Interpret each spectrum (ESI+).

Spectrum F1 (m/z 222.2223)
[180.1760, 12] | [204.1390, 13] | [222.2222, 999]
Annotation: Best ion formula, uncertain: C15H28N+. Retention 0.6 min.

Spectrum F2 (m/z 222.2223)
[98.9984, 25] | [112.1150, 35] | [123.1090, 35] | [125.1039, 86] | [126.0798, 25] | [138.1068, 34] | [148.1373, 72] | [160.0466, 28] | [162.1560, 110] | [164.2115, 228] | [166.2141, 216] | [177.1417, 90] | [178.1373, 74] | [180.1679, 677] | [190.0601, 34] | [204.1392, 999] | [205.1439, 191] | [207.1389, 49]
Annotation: Best ion formula, uncertain: C15H28N+. A better scan would help confirm this. Much of the strong signal is not assigned to this ion. Retention 0.6 min.

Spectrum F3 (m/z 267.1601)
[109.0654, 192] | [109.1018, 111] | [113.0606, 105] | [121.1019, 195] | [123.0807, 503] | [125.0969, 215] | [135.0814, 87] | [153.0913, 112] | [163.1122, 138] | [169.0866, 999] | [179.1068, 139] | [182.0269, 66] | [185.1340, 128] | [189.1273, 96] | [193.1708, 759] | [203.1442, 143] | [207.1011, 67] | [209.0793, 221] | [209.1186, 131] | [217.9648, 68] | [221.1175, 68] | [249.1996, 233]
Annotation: Likely formula C15H22O4 ([M+H]+, ion C15H23O4+). Retention 0.7 min.
Assigned peaks: 109.0654 = C7H9O+; 109.1018 = C8H13+; 113.0606 = C6H9O2+; 121.1019 = C9H13+; 123.0807 = C8H11O+; 125.0969 = C8H13O+; 135.0814 = C9H11O+; 153.0913 = C9H13O2+; 163.1122 = C11H15O+; 169.0866 = C9H13O3+ (loss of C6H10O); 179.1068 = C11H15O2+ (loss of C4H8O2); 185.1340 = C14H17+ (loss of CH6O4); 189.1273 = C13H17O+ (loss of C2H6O3); 203.1442 = C14H19O+ (loss of CH2O2 + H2O); 207.1011 = C12H15O3+ (loss of C3H8O); 209.1186 = C12H17O3+ (loss of C3H6O); 221.1175 = C13H17O3+ (loss of C2H6O)

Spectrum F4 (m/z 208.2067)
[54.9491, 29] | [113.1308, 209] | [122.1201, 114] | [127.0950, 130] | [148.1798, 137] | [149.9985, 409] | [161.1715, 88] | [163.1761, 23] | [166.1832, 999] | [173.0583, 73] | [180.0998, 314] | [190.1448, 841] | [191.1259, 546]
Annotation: Best ion formula, uncertain: C14H26N+. Much of the strong signal is not assigned to this ion. Retention 0.7 min.

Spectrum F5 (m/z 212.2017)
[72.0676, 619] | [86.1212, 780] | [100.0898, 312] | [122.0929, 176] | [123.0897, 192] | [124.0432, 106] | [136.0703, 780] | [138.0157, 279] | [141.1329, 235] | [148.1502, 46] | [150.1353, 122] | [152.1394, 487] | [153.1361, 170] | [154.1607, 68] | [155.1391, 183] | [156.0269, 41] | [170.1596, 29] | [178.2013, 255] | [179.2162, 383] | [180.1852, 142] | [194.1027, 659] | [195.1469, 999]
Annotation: Best ion formula, uncertain: C13H26NO+. Much of the strong signal is not assigned to this ion. Retention 0.7 min.

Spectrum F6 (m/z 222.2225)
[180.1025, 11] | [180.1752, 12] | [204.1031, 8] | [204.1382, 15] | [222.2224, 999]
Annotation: Best ion formula, uncertain: C15H28N+. A better scan would help confirm this. Retention 0.8 min.

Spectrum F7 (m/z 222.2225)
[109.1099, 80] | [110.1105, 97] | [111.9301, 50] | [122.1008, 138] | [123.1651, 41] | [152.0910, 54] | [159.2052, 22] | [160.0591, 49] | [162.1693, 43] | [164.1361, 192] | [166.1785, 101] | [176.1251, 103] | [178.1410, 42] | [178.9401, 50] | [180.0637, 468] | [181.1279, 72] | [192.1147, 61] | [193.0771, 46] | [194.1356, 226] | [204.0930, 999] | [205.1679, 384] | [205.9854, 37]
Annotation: Best ion formula, uncertain: C15H28N+. A better scan would help confirm this. Much of the strong signal is not assigned to this ion. Retention 0.8 min.

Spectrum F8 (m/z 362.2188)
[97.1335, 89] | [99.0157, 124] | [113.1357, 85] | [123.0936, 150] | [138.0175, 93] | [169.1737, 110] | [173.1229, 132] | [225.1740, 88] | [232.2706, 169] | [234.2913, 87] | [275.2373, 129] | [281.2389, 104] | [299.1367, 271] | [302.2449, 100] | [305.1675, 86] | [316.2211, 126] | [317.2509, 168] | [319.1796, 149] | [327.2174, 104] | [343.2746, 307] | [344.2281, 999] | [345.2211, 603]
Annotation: Best ion formula, uncertain: C17H32NO7+. This spectrum alone may not be enough to confirm it. Much of the strong signal is not assigned to this ion. Retention 0.8 min.

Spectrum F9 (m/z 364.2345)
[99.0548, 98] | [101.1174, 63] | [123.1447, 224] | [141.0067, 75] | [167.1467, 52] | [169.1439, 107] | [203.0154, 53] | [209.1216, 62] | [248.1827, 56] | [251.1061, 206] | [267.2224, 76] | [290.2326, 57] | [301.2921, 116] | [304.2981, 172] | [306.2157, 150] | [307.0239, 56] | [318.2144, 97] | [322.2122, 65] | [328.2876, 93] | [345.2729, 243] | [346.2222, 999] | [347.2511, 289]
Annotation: Formula candidates: C17H34NO7+, score 0.30. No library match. Retention 0.8 min.

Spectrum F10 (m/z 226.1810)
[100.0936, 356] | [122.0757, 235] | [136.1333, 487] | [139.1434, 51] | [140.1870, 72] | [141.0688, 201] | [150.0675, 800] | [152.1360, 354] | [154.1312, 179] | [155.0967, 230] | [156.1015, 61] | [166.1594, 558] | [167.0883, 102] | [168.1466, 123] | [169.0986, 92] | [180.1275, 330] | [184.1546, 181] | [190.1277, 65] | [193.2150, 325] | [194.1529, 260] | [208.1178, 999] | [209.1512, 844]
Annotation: Best ion formula, uncertain: C13H24NO2+. Much of the strong signal is not assigned to this ion. Retention 0.8 min.

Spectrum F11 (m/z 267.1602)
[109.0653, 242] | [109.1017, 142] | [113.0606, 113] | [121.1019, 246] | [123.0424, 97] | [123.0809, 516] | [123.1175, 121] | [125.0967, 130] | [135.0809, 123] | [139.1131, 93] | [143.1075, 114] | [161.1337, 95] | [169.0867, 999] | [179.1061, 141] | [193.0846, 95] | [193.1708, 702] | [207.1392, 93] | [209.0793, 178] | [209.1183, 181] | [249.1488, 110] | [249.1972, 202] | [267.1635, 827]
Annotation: Likely formula C15H22O4 ([M+H]+, ion C15H23O4+). Retention 0.8 min.
Assigned peaks: 109.0653 = C7H9O+; 109.1017 = C8H13+; 113.0606 = C6H9O2+; 121.1019 = C9H13+; 123.0809 = C8H11O+; 123.1175 = C9H15+; 125.0967 = C8H13O+; 135.0809 = C9H11O+; 139.1131 = C9H15O+; 143.1075 = C8H15O2+; 161.1337 = C12H17+; 169.0867 = C9H13O3+ (loss of C6H10O); 207.1392 = C13H19O2+ (loss of C2H4O2); 209.1183 = C12H17O3+ (loss of C3H6O); 249.1488 = C15H21O3+ (loss of H2O)

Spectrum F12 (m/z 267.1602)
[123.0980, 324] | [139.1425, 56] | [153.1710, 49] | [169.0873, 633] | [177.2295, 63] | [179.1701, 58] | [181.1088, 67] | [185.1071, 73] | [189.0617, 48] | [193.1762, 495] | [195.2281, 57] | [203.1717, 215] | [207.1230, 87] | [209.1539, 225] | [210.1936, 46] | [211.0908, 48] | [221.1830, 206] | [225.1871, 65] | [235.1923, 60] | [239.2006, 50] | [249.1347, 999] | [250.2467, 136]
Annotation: Ion formula C15H23O4+; adduct and structure open. A better scan would help confirm this. Much of the strong signal is not assigned to this ion. Retention 0.9 min.

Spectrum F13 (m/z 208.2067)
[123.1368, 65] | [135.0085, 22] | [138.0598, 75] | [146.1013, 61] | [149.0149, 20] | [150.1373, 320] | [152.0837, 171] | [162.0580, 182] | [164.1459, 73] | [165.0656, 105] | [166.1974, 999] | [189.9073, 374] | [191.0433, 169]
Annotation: Best ion formula, uncertain: C14H26N+. A better scan would help confirm this. Much of the strong signal is not assigned to this ion. Retention 0.9 min.

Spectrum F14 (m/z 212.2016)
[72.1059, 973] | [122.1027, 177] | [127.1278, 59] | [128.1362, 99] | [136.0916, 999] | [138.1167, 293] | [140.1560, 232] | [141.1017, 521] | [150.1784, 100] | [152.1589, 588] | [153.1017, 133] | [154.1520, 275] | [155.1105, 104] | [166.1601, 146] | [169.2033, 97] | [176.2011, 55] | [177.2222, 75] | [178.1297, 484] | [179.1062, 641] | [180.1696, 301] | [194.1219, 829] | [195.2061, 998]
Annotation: Best ion formula, uncertain: C13H26NO+. Much of the strong signal is not assigned to this ion. Retention 0.9 min.

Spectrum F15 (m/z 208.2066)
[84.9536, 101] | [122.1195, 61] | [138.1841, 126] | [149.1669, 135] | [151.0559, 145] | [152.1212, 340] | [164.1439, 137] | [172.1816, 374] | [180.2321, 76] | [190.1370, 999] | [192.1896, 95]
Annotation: Likely formula C14H25N ([M+H]+, ion C14H26N+). Much of the strong signal is not assigned to this ion. Retention 1.1 min.

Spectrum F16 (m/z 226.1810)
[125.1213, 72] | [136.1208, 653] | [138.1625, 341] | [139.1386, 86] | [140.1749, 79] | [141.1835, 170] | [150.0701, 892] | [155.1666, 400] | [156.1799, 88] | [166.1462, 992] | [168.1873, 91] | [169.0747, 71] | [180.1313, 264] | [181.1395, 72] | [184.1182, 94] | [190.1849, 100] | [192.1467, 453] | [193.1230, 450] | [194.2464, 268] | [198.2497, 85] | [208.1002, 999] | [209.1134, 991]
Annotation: Best ion formula, uncertain: C13H24NO2+. Much of the strong signal is not assigned to this ion. Retention 1.2 min.

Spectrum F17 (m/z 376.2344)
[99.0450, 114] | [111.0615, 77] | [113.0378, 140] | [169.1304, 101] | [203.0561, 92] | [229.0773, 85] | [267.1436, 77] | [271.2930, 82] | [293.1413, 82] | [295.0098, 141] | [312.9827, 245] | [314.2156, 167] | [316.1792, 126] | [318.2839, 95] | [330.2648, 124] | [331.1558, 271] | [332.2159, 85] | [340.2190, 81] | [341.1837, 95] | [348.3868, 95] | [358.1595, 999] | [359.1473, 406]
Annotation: Best ion formula, uncertain: C18H34NO7+. This spectrum alone may not be enough to confirm it. Much of the strong signal is not assigned to this ion. Retention 1.2 min.

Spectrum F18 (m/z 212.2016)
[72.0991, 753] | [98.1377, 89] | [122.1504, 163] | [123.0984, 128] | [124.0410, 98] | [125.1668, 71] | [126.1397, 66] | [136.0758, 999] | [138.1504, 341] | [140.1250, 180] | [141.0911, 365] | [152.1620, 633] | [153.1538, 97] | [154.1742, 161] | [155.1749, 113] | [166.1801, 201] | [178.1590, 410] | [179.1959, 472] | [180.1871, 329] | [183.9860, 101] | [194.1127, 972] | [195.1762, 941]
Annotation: Best ion formula, uncertain: C13H26NO+. Much of the strong signal is not assigned to this ion. Retention 1.2 min.

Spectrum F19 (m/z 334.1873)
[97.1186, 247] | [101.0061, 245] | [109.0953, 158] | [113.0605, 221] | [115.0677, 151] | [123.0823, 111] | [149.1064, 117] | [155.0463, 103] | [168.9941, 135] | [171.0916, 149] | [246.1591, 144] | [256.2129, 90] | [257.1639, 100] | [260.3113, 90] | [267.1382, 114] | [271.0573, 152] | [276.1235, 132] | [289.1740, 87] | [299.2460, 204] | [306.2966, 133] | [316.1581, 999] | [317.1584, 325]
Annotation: Fragments with one fitting formula: 171.0916 C11H11N2+, 113.0605 C6H9O2+. Formula: undetermined. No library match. Retention 1.3 min.

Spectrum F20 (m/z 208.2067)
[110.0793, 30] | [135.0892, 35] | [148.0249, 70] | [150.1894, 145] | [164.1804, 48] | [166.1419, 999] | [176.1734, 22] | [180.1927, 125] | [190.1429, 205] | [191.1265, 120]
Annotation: Best ion formula, uncertain: C14H26N+. A better scan would help confirm this. Much of the strong signal is not assigned to this ion. Retention 1.4 min.

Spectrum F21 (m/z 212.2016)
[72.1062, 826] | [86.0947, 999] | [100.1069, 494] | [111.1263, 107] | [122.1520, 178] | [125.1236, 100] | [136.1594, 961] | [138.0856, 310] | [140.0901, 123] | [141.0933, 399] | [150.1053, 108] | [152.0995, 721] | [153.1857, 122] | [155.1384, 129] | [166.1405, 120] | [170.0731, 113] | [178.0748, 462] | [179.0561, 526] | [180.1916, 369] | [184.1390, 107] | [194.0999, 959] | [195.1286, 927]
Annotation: Best ion formula, uncertain: C13H26NO+. Much of the strong signal is not assigned to this ion. Retention 1.4 min.

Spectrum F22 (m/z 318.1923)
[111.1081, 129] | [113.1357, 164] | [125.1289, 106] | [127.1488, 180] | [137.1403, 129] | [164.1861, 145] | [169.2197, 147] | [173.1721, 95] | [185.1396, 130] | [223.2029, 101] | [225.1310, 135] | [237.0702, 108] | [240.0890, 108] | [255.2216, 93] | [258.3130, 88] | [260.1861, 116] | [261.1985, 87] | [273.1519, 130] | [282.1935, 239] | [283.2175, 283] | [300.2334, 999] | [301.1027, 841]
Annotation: Fragments with one fitting formula: 127.1488 C9H19+. Formula: undetermined. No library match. Retention 1.4 min.

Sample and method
Source: Homo sapiens
Acquired on: LTQ Orbitrap Velos
Sample: material: cells; treatment: mock infection; strain: HEK293T-ACE2; time: 24 h
Data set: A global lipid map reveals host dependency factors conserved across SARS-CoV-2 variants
